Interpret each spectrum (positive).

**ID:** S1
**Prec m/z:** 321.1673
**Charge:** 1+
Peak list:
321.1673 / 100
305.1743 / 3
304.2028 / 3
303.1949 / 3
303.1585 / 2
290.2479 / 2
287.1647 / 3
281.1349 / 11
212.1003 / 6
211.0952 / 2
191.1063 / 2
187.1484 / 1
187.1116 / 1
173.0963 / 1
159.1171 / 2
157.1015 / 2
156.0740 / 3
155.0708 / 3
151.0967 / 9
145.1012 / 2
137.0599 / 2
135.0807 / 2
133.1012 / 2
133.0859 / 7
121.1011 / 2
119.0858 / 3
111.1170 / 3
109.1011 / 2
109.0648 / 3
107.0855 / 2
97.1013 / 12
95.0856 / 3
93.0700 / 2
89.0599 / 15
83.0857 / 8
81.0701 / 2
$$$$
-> Ion formula probably C16H26NaO5+. RT = 502 s.
Peak assignments: 81.0701 C6H9+; 83.0857 C6H11+; 89.0599 C4H9O2+; 93.0700 C7H9+; 95.0856 C7H11+; 97.1013 C7H13+; 107.0855 C8H11+; 109.0648 C7H9O+; 109.1011 C8H13+; 111.1170 C8H15+; 119.0858 C9H11+; 121.1011 C9H13+; 133.0859 C6H13O3+; 133.1012 C10H13+; 135.0807 C9H11O+; 137.0599 C8H9O2+; 145.1012 C11H13+; 151.0967 C6H15O4+; 155.0708 C8H11O3+; 157.1015 C12H13+; 159.1171 C12H15+; 173.0963 C12H13O+; 187.1116 C13H15O+; 187.1484 C14H19+; 191.1063 C12H15O2+; 211.0952 C9H16NaO4+; 281.1349 C13H22NaO5+ (loss of C3H4); 303.1585 C16H24NaO4+ (loss of H2O); 321.1673 precursor

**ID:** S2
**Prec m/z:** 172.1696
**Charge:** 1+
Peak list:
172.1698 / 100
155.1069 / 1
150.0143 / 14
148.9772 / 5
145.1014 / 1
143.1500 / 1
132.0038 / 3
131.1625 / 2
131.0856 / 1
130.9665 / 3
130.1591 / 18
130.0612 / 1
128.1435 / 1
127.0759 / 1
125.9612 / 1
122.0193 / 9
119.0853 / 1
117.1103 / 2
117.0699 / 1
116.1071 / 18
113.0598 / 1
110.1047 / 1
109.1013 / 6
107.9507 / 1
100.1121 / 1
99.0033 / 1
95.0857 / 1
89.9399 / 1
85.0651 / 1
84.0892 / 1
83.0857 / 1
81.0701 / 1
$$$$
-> Ion formula probably C10H22NO+. RT = 502 s.
Chance of each structure for C10H21NO [M+H]+: N,N-Dibutylacetamide, CCCCN(CCCC)C(C)=O: 0.18; other: 0.82
Peak assignments: 81.0701 C6H9+ (loss of C4H13NO); 85.0651 C5H9O+ (loss of C5H13N); 95.0857 C7H11+ (loss of C3H11NO); 100.1121 C6H14N+ (loss of C4H8O); 109.1013 C8H13+ (loss of C2H9NO); 116.1071 C6H14NO+ (loss of C4H8); 128.1435 C8H18N+ (loss of C2H4O); 130.1591 C8H20N+ (loss of C2H2O); 172.1698 precursor

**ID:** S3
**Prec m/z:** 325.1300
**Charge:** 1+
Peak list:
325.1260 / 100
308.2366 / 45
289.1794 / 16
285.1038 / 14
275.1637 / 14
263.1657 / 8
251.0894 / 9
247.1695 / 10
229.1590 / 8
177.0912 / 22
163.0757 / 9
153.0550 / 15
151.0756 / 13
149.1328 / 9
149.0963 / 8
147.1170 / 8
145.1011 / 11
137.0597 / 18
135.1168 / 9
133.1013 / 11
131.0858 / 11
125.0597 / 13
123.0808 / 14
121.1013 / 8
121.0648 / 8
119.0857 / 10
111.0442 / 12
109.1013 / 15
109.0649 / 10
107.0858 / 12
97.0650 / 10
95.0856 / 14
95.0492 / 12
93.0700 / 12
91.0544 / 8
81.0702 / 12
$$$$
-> Fragments with one fitting formula: 153.0550 C8H9O3+, 149.1328 C11H17+, 149.0963 C10H13O+, 147.1170 C11H15+, 145.1011 C11H13+, 135.1168 C10H15+, 133.1013 C10H13+, 131.0858 C10H11+, 123.0808 C8H11O+, 121.1013 C9H13+, 119.0857 C9H11+, 109.1013 C8H13+, 107.0858 C8H11+, 97.0650 C6H9O+, 95.0856 C7H11+, 93.0700 C7H9+, 91.0544 C7H7+, 81.0702 C6H9+. Commonly read as 91.0544 (benzyl or tropylium), though other structures fit. RT = 504 s

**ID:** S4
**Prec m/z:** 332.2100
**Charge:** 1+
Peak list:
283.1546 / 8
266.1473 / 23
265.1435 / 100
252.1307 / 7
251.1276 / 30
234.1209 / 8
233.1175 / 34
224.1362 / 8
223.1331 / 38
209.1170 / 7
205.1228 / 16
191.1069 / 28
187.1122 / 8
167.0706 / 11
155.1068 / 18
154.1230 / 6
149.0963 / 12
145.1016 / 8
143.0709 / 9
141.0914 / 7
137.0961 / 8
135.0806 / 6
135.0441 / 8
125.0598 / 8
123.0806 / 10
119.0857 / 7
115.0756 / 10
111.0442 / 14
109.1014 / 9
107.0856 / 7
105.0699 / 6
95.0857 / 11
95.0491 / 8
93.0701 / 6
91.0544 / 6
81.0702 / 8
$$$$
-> Fragments with one fitting formula: 154.1230 C9H16NO+, 145.1016 C11H13+, 141.0914 C8H13O2+, 119.0857 C9H11+, 115.0756 C6H11O2+, 109.1014 C8H13+, 107.0856 C8H11+, 105.0699 C8H9+, 95.0857 C7H11+, 93.0701 C7H9+, 91.0544 C7H7+, 81.0702 C6H9+. RT = 504 s

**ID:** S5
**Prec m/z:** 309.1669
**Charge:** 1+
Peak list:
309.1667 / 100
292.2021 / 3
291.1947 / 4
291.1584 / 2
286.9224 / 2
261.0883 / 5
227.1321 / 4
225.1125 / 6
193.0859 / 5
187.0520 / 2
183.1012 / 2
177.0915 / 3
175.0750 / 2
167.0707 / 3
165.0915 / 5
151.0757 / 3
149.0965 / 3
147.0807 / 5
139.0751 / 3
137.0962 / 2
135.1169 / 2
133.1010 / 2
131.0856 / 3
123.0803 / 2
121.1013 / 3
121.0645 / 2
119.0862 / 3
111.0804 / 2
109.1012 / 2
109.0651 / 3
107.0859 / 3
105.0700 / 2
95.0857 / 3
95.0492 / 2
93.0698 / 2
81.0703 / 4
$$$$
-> Ion formula probably C15H26NaO5+. This spectrum alone may not be enough to confirm it. RT = 506 s.
Peak assignments: 81.0703 C6H9+; 93.0698 C7H9+; 95.0492 C6H7O+; 95.0857 C7H11+; 105.0700 C8H9+; 107.0859 C8H11+; 109.0651 C7H9O+; 109.1012 C8H13+; 111.0804 C7H11O+; 119.0862 C9H11+; 121.0645 C8H9O+; 121.1013 C9H13+; 123.0803 C8H11O+; 131.0856 C10H11+; 133.1010 C10H13+; 135.1169 C10H15+; 137.0962 C9H13O+; 139.0751 C8H11O2+; 147.0807 C10H11O+; 149.0965 C10H13O+; 151.0757 C9H11O2+; 165.0915 C10H13O2+; 167.0707 C9H11O3+; 183.1012 C10H15O3+; 225.1125 C12H17O4+ (loss of C3H9NaO); 291.1584 C15H24NaO4+ (loss of H2O); 309.1667 precursor

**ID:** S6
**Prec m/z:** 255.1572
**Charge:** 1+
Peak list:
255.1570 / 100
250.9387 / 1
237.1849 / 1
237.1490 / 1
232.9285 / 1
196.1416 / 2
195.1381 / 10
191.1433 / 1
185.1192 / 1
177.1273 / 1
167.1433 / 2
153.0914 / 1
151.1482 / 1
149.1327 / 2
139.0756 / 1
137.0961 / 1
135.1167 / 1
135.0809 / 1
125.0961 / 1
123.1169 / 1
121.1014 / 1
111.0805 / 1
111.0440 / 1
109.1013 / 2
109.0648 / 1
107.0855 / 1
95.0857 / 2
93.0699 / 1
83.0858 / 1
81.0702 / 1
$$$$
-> Fragments with one fitting formula: 151.1482 C11H19+, 135.1167 C10H15+, 123.1169 C9H15+, 107.0855 C8H11+, 93.0699 C7H9+, 83.0858 C6H11+. Candidate ion formulas, none certain: C12H24NaO4+ (score 0.11, explains 83%). RT = 506 s

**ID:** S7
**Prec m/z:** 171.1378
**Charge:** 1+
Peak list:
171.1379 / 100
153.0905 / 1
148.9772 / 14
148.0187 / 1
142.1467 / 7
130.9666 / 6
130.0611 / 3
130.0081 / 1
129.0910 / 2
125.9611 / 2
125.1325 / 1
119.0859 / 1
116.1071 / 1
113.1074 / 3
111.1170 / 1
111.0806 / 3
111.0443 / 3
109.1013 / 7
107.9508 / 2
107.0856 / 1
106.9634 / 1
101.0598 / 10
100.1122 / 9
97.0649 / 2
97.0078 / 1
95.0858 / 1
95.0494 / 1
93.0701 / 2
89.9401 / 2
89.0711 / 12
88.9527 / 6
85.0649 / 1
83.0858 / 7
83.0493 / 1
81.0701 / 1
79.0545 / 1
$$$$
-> Ion C10H19O2+, likely [M+H]+ of C10H18O2; structure open. RT = 507 s

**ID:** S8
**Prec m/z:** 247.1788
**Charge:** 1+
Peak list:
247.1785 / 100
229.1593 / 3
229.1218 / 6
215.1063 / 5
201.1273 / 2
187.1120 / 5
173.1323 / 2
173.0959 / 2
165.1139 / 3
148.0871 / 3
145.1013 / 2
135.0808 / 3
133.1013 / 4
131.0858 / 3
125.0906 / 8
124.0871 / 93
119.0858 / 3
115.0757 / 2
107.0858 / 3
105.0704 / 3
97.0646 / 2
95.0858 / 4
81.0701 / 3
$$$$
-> Ion formula probably C13H24N2NaO+. Another ion of the same compound would help confirm this. RT = 510 s

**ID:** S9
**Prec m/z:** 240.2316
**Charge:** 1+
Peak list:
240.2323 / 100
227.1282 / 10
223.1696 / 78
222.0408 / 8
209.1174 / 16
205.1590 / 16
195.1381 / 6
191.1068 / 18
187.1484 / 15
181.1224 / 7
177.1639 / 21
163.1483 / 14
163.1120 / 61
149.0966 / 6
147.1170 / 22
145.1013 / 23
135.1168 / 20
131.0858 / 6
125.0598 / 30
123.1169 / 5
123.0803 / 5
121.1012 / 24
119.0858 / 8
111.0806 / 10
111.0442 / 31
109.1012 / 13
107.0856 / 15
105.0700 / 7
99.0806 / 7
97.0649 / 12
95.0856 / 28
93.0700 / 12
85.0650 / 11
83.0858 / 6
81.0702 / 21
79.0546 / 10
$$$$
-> Composition C15H30NO+; not identified further. A better scan would help confirm this. Much of the strong signal is not assigned to this ion. RT = 513 s

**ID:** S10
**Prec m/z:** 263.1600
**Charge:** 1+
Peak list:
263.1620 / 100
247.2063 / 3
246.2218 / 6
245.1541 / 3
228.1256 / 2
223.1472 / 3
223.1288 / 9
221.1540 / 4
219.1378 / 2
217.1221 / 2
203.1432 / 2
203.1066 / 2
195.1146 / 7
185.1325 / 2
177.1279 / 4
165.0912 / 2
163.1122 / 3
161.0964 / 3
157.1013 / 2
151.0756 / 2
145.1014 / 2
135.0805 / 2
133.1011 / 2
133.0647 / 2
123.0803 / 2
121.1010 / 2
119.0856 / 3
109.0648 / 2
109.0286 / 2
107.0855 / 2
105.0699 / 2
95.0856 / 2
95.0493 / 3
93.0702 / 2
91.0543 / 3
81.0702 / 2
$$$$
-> Ion formula probably C14H24NaO3+. This spectrum alone may not be enough to confirm it. RT = 515 s.
Peak assignments: 81.0702 C6H9+; 91.0543 C7H7+; 93.0702 C7H9+; 95.0493 C6H7O+; 95.0856 C7H11+; 105.0699 C8H9+; 107.0855 C8H11+; 109.0286 C6H5O2+; 109.0648 C7H9O+; 119.0856 C9H11+; 121.1010 C9H13+; 123.0803 C8H11O+; 133.0647 C9H9O+; 133.1011 C10H13+; 135.0805 C9H11O+; 145.1014 C11H13+; 151.0756 C9H11O2+; 157.1013 C12H13+; 161.0964 C11H13O+; 163.1122 C11H15O+; 165.0912 C10H13O2+ (loss of C4H11NaO); 177.1279 C12H17O+ (loss of C2H7NaO2); 185.1325 C14H17+ (loss of H7NaO3); 203.1432 C14H19O+ (loss of H5NaO2); 221.1540 C14H21O2+ (loss of H3NaO); 263.1620 precursor

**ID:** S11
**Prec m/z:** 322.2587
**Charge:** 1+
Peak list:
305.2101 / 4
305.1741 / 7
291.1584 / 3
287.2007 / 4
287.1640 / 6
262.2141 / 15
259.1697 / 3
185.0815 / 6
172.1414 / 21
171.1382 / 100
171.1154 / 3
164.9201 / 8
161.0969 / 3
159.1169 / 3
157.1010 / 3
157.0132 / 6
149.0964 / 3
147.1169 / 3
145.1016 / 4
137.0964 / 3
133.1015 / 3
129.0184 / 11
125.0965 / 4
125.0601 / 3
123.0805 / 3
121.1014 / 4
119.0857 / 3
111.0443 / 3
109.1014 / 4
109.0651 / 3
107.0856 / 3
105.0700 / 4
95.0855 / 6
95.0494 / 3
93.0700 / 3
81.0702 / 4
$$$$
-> Ion formula probably C16H36NO5+. RT = 516 s.
Peak assignments: 81.0702 C6H9+; 95.0855 C7H11+; 109.1014 C8H13+; 121.1014 C9H13+; 171.1382 C10H19O2+

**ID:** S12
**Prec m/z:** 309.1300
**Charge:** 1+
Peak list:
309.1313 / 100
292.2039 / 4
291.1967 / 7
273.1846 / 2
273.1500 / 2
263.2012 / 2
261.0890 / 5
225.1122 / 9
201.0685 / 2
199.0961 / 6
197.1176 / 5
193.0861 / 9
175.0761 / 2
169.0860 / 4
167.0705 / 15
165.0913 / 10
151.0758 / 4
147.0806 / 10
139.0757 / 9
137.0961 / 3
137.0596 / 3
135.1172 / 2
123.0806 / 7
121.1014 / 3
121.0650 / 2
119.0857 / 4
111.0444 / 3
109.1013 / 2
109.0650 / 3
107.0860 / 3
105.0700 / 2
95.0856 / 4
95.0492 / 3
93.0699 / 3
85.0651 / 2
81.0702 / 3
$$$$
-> Ion formula probably C14H22NaO6+. A better scan would help confirm this. RT = 517 s.
Peak assignments: 81.0702 C6H9+; 85.0651 C5H9O+; 93.0699 C7H9+; 95.0492 C6H7O+; 95.0856 C7H11+; 105.0700 C8H9+; 107.0860 C8H11+; 109.0650 C7H9O+; 109.1013 C8H13+; 111.0444 C6H7O2+; 119.0857 C9H11+; 121.0650 C8H9O+; 121.1014 C9H13+; 123.0806 C8H11O+; 135.1172 C10H15+; 137.0596 C8H9O2+; 137.0961 C9H13O+; 139.0757 C8H11O2+; 147.0806 C10H11O+; 151.0758 C9H11O2+; 165.0913 C10H13O2+; 167.0705 C9H11O3+; 169.0860 C9H13O3+; 175.0761 C11H11O2+; 193.0861 C11H13O3+; 197.1176 C11H17O3+; 199.0961 C10H15O4+; 225.1122 C12H17O4+ (loss of C2H5NaO2); 309.1313 precursor

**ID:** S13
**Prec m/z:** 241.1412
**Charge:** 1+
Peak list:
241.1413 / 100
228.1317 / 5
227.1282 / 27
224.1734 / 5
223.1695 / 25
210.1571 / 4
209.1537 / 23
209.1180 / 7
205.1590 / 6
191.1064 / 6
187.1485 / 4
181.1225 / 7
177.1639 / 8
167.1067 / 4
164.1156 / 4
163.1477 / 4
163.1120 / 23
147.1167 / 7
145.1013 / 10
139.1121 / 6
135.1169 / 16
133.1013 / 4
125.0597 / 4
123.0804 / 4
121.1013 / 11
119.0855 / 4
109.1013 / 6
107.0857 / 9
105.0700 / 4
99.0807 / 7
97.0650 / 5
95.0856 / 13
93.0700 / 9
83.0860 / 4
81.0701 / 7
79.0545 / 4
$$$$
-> Fragments with one fitting formula: 163.1477 C12H19+, 99.0807 C6H11O+, 83.0860 C6H11+. RT = 518 s

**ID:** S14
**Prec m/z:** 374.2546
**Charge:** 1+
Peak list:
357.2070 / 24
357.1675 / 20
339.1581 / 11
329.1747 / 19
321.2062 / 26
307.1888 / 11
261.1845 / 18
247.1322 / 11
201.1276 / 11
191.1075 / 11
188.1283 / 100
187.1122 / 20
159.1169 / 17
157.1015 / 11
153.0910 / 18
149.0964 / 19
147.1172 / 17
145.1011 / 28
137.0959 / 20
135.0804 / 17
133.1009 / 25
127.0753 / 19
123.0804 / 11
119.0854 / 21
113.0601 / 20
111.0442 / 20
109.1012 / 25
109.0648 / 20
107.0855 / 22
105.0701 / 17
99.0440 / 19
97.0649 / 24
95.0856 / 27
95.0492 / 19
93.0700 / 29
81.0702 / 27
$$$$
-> Candidate ion formulas, none certain: C19H36NO6+ (score 0.55, explains 91%). Assuming C19H36NO6+: assigned ions: 321.2062 C19H29O4+, 307.1888 C18H27O4+, 261.1845 C17H25O2+, 201.1276 C14H17O+, 191.1075 C12H15O2+, 188.1283 C9H18NO3+, 187.1122 C13H15O+, 159.1169 C12H15+, 157.1015 C12H13+, 153.0910 C9H13O2+, 149.0964 C10H13O+, 147.1172 C11H15+, 145.1011 C11H13+, 137.0959 C9H13O+, 135.0804 C9H11O+, 133.1009 C10H13+, 127.0753 C7H11O2+, 123.0804 C8H11O+, 119.0854 C9H11+, 113.0601 C6H9O2+, 111.0442 C6H7O2+, 109.1012 C8H13+, 109.0648 C7H9O+, 107.0855 C8H11+, 105.0701 C8H9+, 99.0440 C5H7O2+, 97.0649 C6H9O+, 95.0856 C7H11+, 95.0492 C6H7O+, 93.0700 C7H9+, 81.0702 C6H9+. RT = 520 s

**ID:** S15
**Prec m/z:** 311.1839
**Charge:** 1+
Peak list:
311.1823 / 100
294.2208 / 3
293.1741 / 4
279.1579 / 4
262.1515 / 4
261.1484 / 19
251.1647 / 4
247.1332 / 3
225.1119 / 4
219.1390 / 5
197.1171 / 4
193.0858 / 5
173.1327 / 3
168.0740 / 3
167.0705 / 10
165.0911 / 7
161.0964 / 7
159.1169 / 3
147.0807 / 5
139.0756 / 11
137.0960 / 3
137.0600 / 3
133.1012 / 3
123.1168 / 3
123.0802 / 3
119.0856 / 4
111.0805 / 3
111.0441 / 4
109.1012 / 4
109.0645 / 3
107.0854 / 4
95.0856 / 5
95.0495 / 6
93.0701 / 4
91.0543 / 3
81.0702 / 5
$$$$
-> Neutral losses: H2O to 293.1741, CH4O to 279.1579. Candidate ion formulas, none certain: C17H27O5+ (score 0.83, explains 96%). Assuming C17H27O5+: assigned ions: 293.1741 C17H25O4+, 279.1579 C16H23O4+, 261.1484 C16H21O3+, 251.1647 C15H23O3+, 247.1332 C15H19O3+, 225.1119 C12H17O4+, 219.1390 C14H19O2+, 197.1171 C11H17O3+, 193.0858 C11H13O3+, 173.1327 C13H17+, 167.0705 C9H11O3+, 165.0911 C10H13O2+, 161.0964 C11H13O+, 159.1169 C12H15+, 147.0807 C10H11O+, 139.0756 C8H11O2+, 137.0960 C9H13O+, 137.0600 C8H9O2+, 133.1012 C10H13+, 123.1168 C9H15+, 123.0802 C8H11O+, 119.0856 C9H11+, 111.0805 C7H11O+, 111.0441 C6H7O2+, 109.1012 C8H13+, 109.0645 C7H9O+, 107.0854 C8H11+, 95.0856 C7H11+, 95.0495 C6H7O+, 93.0701 C7H9+, 91.0543 C7H7+, 81.0702 C6H9+. RT = 520 s

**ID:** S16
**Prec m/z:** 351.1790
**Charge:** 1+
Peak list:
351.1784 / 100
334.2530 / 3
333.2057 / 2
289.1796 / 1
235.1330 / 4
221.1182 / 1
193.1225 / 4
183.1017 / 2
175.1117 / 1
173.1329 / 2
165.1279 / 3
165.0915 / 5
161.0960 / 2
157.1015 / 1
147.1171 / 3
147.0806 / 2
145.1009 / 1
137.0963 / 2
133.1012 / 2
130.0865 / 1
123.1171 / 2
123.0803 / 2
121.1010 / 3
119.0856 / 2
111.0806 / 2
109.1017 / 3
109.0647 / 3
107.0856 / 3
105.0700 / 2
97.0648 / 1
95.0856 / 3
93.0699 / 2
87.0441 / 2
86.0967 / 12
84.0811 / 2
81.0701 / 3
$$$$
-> Fragments with one fitting formula: 173.1329 C13H17+, 165.1279 C11H17O+, 157.1015 C12H13+, 147.1171 C11H15+, 145.1009 C11H13+, 133.1012 C10H13+, 130.0865 C6H12NO2+, 123.1171 C9H15+, 121.1010 C9H13+, 119.0856 C9H11+, 109.1017 C8H13+, 107.0856 C8H11+, 105.0700 C8H9+, 95.0856 C7H11+, 93.0699 C7H9+, 87.0441 C4H7O2+, 86.0967 C5H12N+, 84.0811 C5H10N+, 81.0701 C6H9+. Commonly read as 86.0967 (leucine or isoleucine immonium), though other structures fit. RT = 520 s

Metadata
Source given for the study: environmental samples
MS platform: Q Exactive
Preparation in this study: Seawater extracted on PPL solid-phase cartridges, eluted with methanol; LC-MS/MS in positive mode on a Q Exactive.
Material: seawater dissolved organic matter
Extract: PPL solid-phase extraction
Method: positive mode
Data set: Marine DOM Hawaii K-Bay Survey
Keywords: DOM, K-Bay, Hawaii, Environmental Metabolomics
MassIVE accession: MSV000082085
